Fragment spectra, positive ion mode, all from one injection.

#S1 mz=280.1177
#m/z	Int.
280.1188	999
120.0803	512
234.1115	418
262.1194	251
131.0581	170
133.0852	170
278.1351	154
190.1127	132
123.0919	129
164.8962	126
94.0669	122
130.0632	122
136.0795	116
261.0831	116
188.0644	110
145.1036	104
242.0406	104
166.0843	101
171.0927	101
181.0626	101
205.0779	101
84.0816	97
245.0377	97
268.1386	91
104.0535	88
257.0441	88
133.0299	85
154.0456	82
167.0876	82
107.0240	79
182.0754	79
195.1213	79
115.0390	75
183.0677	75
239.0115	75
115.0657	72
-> Likely formula C14H17NO5 ([M+H]+, ion C14H18NO5+). Elutes at 0.7 min.

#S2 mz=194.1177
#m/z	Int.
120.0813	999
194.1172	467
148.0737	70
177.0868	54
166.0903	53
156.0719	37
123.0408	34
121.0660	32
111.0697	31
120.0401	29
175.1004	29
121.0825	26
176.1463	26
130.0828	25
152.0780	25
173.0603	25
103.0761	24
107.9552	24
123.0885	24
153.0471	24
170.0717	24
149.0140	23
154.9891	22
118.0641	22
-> Ion formula probably C11H16NO2+. Another ion of the same compound would help confirm this. Elutes at 2.6 min.
Annotated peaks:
120.0813 = C8H10N+
194.1172 = C11H16NO2+ (precursor)

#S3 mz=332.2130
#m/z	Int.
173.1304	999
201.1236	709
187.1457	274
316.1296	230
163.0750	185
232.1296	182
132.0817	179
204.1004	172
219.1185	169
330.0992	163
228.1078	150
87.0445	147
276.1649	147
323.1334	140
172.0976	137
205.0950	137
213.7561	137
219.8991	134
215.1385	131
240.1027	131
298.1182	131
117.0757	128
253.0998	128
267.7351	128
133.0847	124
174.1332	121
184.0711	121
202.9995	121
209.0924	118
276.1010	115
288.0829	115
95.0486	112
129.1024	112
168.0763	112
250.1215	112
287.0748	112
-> Low-mass fragments fit 129.1024 C6H13N2O+, 87.0445 C4H7O2+. Elutes at 2.3 min.

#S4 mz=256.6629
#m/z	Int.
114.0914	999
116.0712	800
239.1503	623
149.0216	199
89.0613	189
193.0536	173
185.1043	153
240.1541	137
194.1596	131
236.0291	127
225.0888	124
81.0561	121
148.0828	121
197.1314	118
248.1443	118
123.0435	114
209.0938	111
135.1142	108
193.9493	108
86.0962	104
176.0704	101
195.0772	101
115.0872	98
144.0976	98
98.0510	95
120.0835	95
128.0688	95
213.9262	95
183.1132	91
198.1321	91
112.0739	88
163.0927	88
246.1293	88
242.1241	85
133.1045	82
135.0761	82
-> No annotation. Elutes at 2.9 min.

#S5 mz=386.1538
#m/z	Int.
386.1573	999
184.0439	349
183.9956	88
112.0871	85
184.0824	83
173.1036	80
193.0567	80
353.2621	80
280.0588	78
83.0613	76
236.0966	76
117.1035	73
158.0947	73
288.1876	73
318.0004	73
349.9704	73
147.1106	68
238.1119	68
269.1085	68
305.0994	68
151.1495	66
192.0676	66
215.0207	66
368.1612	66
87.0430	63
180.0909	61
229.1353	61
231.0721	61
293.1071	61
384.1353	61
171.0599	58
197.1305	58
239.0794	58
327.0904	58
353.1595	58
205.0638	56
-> Low-mass fragments fit 112.0871 C5H10N3+. Elutes at 0.8 min.

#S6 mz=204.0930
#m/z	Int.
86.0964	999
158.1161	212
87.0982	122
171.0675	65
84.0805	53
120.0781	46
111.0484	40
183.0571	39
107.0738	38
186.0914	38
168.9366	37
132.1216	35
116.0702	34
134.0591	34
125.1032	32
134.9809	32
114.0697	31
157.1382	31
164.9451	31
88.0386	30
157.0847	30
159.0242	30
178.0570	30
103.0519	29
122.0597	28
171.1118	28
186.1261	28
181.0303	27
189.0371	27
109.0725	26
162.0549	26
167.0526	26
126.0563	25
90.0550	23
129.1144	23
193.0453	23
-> No annotation. Elutes at 0.6 min.

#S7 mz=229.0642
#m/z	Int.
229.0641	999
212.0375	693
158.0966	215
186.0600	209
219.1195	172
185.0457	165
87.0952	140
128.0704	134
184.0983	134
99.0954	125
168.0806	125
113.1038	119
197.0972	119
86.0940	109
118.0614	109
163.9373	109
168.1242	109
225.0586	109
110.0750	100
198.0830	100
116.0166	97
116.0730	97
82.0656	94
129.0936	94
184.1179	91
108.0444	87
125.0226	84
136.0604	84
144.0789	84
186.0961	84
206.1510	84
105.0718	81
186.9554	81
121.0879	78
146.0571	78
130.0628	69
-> Ion formula probably C9H13N2O3S+. This spectrum alone may not be enough to confirm it. Elutes at 2.2 min.

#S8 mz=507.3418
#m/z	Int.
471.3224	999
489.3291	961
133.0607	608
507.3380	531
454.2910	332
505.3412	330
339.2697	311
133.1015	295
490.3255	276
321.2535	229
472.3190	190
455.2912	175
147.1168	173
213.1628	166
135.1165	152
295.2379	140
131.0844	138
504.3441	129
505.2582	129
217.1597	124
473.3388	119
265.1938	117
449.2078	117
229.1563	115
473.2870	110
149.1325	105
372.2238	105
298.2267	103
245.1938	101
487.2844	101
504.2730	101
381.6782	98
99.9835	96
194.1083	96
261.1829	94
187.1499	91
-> Low-mass fragments fit 149.1325 C11H17+, 147.1168 C11H15+, 135.1165 C10H15+, 133.1015 C10H13+. Elutes at 4.5 min.

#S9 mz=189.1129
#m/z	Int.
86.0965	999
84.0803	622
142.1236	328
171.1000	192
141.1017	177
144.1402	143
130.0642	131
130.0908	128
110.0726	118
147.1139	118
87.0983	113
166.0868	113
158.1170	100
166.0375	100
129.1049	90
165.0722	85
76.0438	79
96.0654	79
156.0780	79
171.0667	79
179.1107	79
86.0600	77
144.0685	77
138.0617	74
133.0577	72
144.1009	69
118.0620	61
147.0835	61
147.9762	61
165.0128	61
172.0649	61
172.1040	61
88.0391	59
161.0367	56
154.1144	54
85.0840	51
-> Low-mass fragments fit 86.0965 C5H12N+, 84.0803 C5H10N+. Possible markers: 86.0965 (leucine or isoleucine immonium), 84.0803 (lysine or pipecolate immonium). Elutes at 0.6 min.

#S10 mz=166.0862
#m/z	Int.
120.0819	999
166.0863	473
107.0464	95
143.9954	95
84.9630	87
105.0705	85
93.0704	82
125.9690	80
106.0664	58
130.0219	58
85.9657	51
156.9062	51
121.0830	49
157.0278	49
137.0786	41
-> Composition C9H12NO2+; not identified further. May be an in-source fragment. Elutes at 3.5 min.

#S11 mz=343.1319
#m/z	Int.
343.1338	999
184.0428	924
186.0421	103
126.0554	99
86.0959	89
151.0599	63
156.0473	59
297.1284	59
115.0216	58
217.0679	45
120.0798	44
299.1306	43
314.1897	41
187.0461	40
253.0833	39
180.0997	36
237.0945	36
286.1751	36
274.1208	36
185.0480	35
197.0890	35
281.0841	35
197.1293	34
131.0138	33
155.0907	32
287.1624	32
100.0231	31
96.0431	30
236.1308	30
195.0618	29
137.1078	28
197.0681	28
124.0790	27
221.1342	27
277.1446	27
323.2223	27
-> Likely formula C15H22N2O5S ([M+H]+, ion C15H23N2O5S+). Elutes at 3.3 min.
Annotated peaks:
86.0959 = C5H12N+
115.0216 = C5H7OS+
120.0798 = C8H10N+
126.0554 = C6H8NO2+
151.0599 = C5H11O5+
156.0473 = C7H10NOS+
184.0428 = C8H10NO2S+
217.0679 = C13H13OS+
343.1338 = C15H23N2O5S+ (precursor)

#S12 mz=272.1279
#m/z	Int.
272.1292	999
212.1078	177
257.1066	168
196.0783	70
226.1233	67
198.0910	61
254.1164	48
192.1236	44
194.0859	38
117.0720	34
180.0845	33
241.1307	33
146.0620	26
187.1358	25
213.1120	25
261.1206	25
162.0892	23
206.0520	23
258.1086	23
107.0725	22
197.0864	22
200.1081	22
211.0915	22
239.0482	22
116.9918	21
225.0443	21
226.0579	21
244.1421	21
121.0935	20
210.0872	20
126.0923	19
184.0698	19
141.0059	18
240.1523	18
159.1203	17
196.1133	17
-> Likely formula C16H17NO3 ([M+H]+, ion C16H18NO3+). Elutes at 4.0 min.

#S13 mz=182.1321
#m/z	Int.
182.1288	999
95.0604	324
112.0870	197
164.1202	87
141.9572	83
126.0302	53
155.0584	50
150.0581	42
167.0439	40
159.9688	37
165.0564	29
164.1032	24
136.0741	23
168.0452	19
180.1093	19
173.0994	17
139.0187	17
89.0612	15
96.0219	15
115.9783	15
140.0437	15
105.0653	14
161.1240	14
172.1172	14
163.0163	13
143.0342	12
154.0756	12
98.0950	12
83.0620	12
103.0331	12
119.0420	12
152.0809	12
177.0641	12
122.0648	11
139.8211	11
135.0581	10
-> No annotation. Elutes at 0.5 min.

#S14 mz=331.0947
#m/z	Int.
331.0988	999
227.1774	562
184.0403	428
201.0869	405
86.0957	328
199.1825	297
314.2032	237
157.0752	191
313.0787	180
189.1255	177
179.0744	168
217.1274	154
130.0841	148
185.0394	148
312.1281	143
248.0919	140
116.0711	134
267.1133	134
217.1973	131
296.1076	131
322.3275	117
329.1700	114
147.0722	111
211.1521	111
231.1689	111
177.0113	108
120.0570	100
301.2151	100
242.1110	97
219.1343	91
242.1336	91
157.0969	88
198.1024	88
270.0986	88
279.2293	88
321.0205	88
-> Low-mass fragments fit 157.0969 C7H13N2O2+, 116.0711 C5H10NO2+, 86.0957 C5H12N+. Possible markers: 86.0957 (leucine or isoleucine immonium). Elutes at 1.9 min.

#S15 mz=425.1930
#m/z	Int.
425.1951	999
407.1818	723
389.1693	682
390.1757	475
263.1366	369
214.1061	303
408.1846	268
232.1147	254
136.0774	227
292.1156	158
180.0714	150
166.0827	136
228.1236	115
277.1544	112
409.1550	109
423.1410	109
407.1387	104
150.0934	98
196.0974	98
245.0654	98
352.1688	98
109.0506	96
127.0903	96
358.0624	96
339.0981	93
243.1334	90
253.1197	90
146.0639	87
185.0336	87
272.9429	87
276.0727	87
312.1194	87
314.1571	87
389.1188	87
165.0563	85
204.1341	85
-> Mass differences fit H2O to 407.1818. Low-mass fragments fit 109.0506 C4H5N4+. Elutes at 2.0 min.

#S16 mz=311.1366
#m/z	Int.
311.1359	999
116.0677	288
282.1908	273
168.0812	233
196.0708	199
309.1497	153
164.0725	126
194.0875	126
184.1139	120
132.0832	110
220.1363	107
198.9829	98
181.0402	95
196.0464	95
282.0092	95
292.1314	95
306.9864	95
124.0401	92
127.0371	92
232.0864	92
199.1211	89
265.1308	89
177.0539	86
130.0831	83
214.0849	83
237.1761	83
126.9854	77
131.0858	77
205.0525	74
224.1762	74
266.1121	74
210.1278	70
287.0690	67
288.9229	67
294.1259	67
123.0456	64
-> Mass differences fit CH2O2 to 265.1308. Low-mass fragments fit 168.0812 C12H10N+, 131.0858 C10H11+. Elutes at 1.1 min.

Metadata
Species: Homo sapiens
Mass spectrometer: maXis
Study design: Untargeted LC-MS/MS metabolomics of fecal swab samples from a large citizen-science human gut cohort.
Clinical group: unhealthy (not otherwise specified)
Material: feces
Extract: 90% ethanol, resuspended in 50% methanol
Study: AmericanGut3K dataset
Tags: Fecal
